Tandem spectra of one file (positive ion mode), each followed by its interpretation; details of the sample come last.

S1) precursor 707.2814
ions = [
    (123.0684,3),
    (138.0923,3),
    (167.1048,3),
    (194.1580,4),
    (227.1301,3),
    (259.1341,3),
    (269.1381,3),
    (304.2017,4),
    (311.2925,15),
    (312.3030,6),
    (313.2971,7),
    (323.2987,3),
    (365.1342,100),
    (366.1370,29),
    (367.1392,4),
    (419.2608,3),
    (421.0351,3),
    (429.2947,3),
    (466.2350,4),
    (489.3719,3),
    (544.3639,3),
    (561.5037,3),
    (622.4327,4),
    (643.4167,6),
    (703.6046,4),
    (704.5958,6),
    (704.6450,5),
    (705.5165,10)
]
Ion formula probably C40H44NaO10+. Confidence 0.54. Eluted at 10.8 min.
Assigned peaks: 365.1342 = C20H22NaO5+

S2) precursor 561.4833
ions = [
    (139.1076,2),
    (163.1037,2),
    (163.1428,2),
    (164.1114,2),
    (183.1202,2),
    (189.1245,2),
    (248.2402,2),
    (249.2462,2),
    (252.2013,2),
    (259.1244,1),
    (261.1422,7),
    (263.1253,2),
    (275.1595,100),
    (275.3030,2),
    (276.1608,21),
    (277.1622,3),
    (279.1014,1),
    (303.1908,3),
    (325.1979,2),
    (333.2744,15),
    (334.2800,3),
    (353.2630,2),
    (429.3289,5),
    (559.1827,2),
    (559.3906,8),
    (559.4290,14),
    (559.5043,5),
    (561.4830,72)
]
C34H66NaO4+; most likely C34H66O4 as [M+Na]+. No structure assigned. This scan alone may not settle the call. Confidence 0.78. Eluted at 10.8 min.
Assigned peaks: 333.2744 = C20H38NaO2+; 561.4830 = precursor
Candidates for C34H66O4 [M+Na]+, with the chance of each: 9-tetradecanoyloxyicosanoic acid, CCCCCCCCCCCCCC(=O)OC(CCCCCCCCCCC)CCCCCCCC(=O)O 0.05; 5-tetradecanoyloxyicosanoic acid, CCCCCCCCCCCCCCCC(CCCC(=O)O)OC(=O)CCCCCCCCCCCCC 0.04; 3-tetradecanoyloxybutyl hexadecanoate, CCCCCCCCCCCCCCCC(=O)OCCC(C)OC(=O)CCCCCCCCCCCCC 0.03; 10-tetradecanoyloxyicosanoic acid, CCCCCCCCCCCCCC(=O)OC(CCCCCCCCCC)CCCCCCCCC(=O)O 0.03; 2-tetradecanoyloxyicosanoic acid, CCCCCCCCCCCCCCCCCCC(OC(=O)CCCCCCCCCCCCC)C(=O)O 0.03; none of these 0.82

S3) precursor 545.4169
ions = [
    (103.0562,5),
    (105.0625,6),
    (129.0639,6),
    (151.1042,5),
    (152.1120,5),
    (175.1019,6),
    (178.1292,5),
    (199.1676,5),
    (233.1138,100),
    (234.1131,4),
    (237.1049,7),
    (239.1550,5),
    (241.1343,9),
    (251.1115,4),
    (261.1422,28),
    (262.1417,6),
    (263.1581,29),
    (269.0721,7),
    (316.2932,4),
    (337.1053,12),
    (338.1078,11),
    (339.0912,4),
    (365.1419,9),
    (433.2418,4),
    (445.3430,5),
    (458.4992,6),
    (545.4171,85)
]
C32H58NaO5+; most likely C32H58O5 as [M+Na]+. No structure assigned. This scan alone may not settle the call. Confidence 0.76. Eluted at 10.9 min.
Assigned peaks: 233.1138 = C12H18NaO3+; 545.4171 = precursor

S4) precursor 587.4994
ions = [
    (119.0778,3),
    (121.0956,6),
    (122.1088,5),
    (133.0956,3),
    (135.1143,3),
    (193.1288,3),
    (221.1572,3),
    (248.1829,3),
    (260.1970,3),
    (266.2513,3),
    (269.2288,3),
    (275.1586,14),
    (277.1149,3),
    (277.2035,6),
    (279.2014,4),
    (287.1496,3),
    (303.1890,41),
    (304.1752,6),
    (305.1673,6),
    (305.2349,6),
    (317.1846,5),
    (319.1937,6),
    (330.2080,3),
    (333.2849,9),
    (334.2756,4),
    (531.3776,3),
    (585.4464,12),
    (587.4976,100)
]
Ion formula probably C36H68NaO4+. This ion alone may not settle the call. Eluted at 10.9 min.

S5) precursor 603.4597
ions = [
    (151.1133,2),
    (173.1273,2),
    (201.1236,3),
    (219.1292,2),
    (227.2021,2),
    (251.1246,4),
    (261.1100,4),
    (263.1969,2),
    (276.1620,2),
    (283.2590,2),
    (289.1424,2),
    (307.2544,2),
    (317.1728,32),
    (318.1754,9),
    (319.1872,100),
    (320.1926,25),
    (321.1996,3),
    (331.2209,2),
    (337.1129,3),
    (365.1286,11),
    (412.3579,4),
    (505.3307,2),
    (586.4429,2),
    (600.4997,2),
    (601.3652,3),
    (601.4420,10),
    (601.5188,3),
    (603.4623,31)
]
Ion formula probably C35H64NaO6+. Confidence 0.56. Eluted at 10.9 min.
Assigned peaks: 251.1246 = C12H20NaO4+; 319.1872 = C17H28NaO4+; 603.4623 = precursor
Candidates for C35H64O6 [M+Na]+, with the chance of each: Longifolicin, CCCCCCCCCCCCCCC(O)C1CCC(C(O)CCC(O)CCCCCCCC2=CC(C)OC2=O)O1 0.04; Murisolin, CCCCCCCCCCCCC(O)C1CCC(C(O)CCCCCCCCCCC(O)CC2=CC(C)OC2=O)O1 0.04; Corossoline, CCCCCCCCCCCCC(O)C1CCC(C(O)CCCCC(O)CCCCCCCC2=CC(C)OC2=O)O1 0.03; none of these 0.89

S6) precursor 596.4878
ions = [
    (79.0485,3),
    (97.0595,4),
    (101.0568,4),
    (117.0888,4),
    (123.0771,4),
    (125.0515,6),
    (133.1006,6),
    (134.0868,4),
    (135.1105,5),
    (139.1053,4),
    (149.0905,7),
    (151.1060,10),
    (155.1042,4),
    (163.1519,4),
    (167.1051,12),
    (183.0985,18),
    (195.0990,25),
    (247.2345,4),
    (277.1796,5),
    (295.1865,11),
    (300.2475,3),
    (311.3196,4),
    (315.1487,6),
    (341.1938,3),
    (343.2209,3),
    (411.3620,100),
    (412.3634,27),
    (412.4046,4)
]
Ion formula probably C35H66NO6+. This scan alone may not settle the call. Some main peaks are unassigned, so the spectrum may be mixed. Eluted at 10.9 min.

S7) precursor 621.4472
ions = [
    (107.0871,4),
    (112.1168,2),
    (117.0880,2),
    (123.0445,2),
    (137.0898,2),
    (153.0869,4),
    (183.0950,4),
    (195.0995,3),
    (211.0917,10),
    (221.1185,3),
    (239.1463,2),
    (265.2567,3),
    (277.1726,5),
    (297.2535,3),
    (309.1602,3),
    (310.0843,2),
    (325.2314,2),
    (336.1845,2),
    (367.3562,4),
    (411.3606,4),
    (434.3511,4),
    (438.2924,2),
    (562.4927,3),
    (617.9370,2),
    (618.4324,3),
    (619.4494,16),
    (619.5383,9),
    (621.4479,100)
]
Ion formula probably C38H62NaO5+. This ion alone may not settle the call. Eluted at 10.9 min.

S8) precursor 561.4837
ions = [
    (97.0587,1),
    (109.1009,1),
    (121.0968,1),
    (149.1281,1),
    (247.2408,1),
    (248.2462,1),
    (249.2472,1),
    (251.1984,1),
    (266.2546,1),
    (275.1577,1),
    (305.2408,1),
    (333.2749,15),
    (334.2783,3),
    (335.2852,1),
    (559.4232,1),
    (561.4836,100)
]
C34H66NaO4+; most likely C34H66O4 as [M+Na]+. No structure assigned. Confidence 0.82. Eluted at 11.1 min.
Assigned peaks: 247.2408 = C18H31+; 251.1984 = C14H28NaO2+; 333.2749 = C20H38NaO2+; 561.4836 = precursor
Candidates for C34H66O4 [M+Na]+, with the chance of each: 9-tetradecanoyloxyicosanoic acid, CCCCCCCCCCCCCC(=O)OC(CCCCCCCCCCC)CCCCCCCC(=O)O 0.06; 5-tetradecanoyloxyicosanoic acid, CCCCCCCCCCCCCCCC(CCCC(=O)O)OC(=O)CCCCCCCCCCCCC 0.05; 3-tetradecanoyloxybutyl hexadecanoate, CCCCCCCCCCCCCCCC(=O)OCCC(C)OC(=O)CCCCCCCCCCCCC 0.04; 10-tetradecanoyloxyicosanoic acid, CCCCCCCCCCCCCC(=O)OC(CCCCCCCCCC)CCCCCCCCC(=O)O 0.04; 2-tetradecanoyloxyicosanoic acid, CCCCCCCCCCCCCCCCCCC(OC(=O)CCCCCCCCCCCCC)C(=O)O 0.04; none of these 0.77

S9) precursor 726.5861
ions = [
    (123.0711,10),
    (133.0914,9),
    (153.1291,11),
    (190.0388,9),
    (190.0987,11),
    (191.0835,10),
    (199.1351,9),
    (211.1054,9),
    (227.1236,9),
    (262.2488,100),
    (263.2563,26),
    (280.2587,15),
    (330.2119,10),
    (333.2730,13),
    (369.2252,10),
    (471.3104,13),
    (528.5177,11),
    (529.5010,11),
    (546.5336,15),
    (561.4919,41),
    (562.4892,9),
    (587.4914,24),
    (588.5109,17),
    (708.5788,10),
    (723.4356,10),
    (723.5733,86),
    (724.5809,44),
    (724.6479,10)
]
Ion formula C42H80NO8+; adduct and structure open. This scan alone may not settle the call. Some main peaks are unassigned, so the spectrum may be mixed. Eluted at 11.2 min.

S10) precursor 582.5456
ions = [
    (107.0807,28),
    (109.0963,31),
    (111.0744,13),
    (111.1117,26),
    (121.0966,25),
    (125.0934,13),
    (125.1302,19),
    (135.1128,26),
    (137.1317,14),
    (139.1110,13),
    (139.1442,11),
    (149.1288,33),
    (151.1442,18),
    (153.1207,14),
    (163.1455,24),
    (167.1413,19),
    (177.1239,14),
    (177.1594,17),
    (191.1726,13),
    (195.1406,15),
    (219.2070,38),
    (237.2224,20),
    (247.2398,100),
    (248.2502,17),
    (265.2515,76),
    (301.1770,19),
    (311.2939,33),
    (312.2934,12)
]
Ion formula probably C36H72NO4+. Some main peaks are unassigned, so the spectrum may be mixed. Eluted at 10.9 min.

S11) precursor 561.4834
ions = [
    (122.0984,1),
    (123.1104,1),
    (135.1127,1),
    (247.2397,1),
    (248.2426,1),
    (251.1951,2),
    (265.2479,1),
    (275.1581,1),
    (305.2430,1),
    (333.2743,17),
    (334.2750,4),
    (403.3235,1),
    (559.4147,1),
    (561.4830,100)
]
C34H66NaO4+; most likely C34H66O4 as [M+Na]+. No structure assigned. Likely class: Fatty Acyls. Confidence 0.83. Eluted at 11.0 min.
Assigned peaks: 333.2743 = C20H38NaO2+; 561.4830 = precursor
Candidates for C34H66O4 [M+Na]+, with the chance of each: 9-tetradecanoyloxyicosanoic acid, CCCCCCCCCCCCCC(=O)OC(CCCCCCCCCCC)CCCCCCCC(=O)O 0.06; 5-tetradecanoyloxyicosanoic acid, CCCCCCCCCCCCCCCC(CCCC(=O)O)OC(=O)CCCCCCCCCCCCC 0.05; 3-tetradecanoyloxybutyl hexadecanoate, CCCCCCCCCCCCCCCC(=O)OCCC(C)OC(=O)CCCCCCCCCCCCC 0.04; 10-tetradecanoyloxyicosanoic acid, CCCCCCCCCCCCCC(=O)OC(CCCCCCCCCC)CCCCCCCCC(=O)O 0.04; 2-tetradecanoyloxyicosanoic acid, CCCCCCCCCCCCCCCCCCC(OC(=O)CCCCCCCCCCCCC)C(=O)O 0.04; none of these 0.77

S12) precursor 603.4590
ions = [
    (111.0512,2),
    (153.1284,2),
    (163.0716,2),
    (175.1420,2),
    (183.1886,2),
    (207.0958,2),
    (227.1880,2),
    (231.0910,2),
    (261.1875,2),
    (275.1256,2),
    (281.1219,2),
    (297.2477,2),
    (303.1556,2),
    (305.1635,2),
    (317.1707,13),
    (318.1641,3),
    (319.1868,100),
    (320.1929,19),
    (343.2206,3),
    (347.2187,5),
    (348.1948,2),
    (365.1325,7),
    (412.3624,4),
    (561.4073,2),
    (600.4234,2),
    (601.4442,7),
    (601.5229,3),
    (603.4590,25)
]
Ion formula probably C35H64NaO6+. Confidence 0.56. Eluted at 11.0 min.
Assigned peaks: 317.1707 = C17H26NaO4+; 319.1868 = C17H28NaO4+; 347.2187 = C19H32NaO4+; 603.4590 = precursor
Candidates for C35H64O6 [M+Na]+, with the chance of each: Longifolicin, CCCCCCCCCCCCCCC(O)C1CCC(C(O)CCC(O)CCCCCCCC2=CC(C)OC2=O)O1 0.04; Murisolin, CCCCCCCCCCCCC(O)C1CCC(C(O)CCCCCCCCCCC(O)CC2=CC(C)OC2=O)O1 0.04; Corossoline, CCCCCCCCCCCCC(O)C1CCC(C(O)CCCCC(O)CCCCCCCC2=CC(C)OC2=O)O1 0.03; none of these 0.89

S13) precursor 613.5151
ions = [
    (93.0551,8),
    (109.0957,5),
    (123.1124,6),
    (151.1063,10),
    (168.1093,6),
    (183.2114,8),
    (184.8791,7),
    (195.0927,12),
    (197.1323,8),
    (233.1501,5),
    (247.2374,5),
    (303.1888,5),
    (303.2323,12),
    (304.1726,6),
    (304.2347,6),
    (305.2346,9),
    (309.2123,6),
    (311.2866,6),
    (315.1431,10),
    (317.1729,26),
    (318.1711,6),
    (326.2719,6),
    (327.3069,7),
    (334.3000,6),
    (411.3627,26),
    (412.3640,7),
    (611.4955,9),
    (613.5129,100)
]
Ion formula C38H70NaO4+; adduct and structure open. This scan alone may not settle the call. Eluted at 11.1 min.

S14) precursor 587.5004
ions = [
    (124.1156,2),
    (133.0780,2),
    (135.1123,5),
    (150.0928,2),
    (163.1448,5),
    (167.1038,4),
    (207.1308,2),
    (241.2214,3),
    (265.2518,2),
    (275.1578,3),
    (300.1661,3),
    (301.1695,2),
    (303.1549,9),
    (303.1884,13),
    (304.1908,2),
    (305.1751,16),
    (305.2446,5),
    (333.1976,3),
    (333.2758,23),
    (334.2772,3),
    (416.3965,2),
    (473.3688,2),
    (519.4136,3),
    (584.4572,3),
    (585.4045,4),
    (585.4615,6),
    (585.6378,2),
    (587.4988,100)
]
Ion formula probably C36H68NaO4+. Eluted at 10.9 min.

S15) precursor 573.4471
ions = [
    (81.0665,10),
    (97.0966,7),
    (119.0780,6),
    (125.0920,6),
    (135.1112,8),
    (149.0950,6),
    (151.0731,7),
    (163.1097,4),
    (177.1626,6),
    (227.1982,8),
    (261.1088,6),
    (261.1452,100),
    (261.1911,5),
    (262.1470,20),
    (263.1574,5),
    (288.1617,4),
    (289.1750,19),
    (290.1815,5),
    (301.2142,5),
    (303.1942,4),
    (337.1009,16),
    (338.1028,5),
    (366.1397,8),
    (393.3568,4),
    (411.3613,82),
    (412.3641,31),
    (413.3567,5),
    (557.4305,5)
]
Ion formula probably C36H61O5+. This scan alone may not settle the call. Some main peaks are unassigned, so the spectrum may be mixed. Eluted at 11.1 min.

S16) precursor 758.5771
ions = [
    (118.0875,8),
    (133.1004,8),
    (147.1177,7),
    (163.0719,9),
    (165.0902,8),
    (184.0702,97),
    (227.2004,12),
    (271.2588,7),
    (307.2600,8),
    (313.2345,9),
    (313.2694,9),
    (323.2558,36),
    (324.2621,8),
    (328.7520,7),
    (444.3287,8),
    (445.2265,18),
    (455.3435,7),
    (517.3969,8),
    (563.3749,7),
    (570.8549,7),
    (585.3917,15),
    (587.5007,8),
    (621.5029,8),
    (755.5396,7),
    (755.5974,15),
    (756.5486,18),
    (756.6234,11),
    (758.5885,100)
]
Low-mass fragments fit 133.1004 C10H13+. No formula scored well. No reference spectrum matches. Eluted at 11.2 min.

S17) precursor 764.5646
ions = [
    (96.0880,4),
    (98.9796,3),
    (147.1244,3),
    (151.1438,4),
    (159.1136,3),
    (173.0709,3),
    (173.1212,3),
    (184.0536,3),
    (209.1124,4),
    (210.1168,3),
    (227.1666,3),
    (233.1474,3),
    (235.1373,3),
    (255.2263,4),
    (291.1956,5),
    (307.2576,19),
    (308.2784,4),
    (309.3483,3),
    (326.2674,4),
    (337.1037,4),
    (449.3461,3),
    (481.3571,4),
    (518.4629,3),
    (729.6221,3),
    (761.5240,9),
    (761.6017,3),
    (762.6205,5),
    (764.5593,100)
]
Ion formula C42H79NNaO9+; adduct and structure open. This ion alone may not settle the call. Eluted at 10.8 min.

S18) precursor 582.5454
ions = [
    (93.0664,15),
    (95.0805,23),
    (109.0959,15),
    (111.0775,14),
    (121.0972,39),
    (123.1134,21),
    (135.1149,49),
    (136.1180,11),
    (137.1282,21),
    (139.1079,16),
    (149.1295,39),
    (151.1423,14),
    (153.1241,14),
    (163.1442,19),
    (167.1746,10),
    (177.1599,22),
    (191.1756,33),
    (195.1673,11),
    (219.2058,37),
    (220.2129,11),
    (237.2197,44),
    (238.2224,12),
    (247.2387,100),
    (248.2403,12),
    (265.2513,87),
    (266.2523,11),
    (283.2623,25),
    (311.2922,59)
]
Ion formula C36H72NO4+; adduct and structure open. Some main peaks are unassigned, so the spectrum may be mixed. Eluted at 11.0 min.

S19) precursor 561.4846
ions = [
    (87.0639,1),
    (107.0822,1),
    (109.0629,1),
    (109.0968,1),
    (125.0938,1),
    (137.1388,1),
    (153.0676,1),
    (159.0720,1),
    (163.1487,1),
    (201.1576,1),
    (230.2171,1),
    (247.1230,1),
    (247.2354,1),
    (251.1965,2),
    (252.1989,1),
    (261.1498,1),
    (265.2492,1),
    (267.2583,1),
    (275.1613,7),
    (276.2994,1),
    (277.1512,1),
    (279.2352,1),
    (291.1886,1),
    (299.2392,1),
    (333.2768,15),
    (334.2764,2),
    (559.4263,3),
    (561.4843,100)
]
C34H66NaO4+; most likely C34H66O4 as [M+Na]+. No structure assigned. This scan alone may not settle the call. Confidence 0.79. Eluted at 10.9 min.
Assigned peaks: 109.0629 = C5H10NaO+; 125.0938 = C6H14NaO+; 251.1965 = C14H28NaO2+; 265.2492 = C16H34NaO+; 333.2768 = C20H38NaO2+; 561.4843 = precursor
Candidates for C34H66O4 [M+Na]+, with the chance of each: 9-tetradecanoyloxyicosanoic acid, CCCCCCCCCCCCCC(=O)OC(CCCCCCCCCCC)CCCCCCCC(=O)O 0.05; 5-tetradecanoyloxyicosanoic acid, CCCCCCCCCCCCCCCC(CCCC(=O)O)OC(=O)CCCCCCCCCCCCC 0.04; 3-tetradecanoyloxybutyl hexadecanoate, CCCCCCCCCCCCCCCC(=O)OCCC(C)OC(=O)CCCCCCCCCCCCC 0.03; 10-tetradecanoyloxyicosanoic acid, CCCCCCCCCCCCCC(=O)OC(CCCCCCCCCC)CCCCCCCCC(=O)O 0.03; 2-tetradecanoyloxyicosanoic acid, CCCCCCCCCCCCCCCCCCC(OC(=O)CCCCCCCCCCCCC)C(=O)O 0.03; none of these 0.82

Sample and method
Organism: Homo sapiens
MS platform: maXis
Study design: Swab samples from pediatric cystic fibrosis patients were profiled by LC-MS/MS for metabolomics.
Clinical group: pediatric cystic fibrosis
Method: maXis LC-MS/MS
Study: Pediatric CF samples
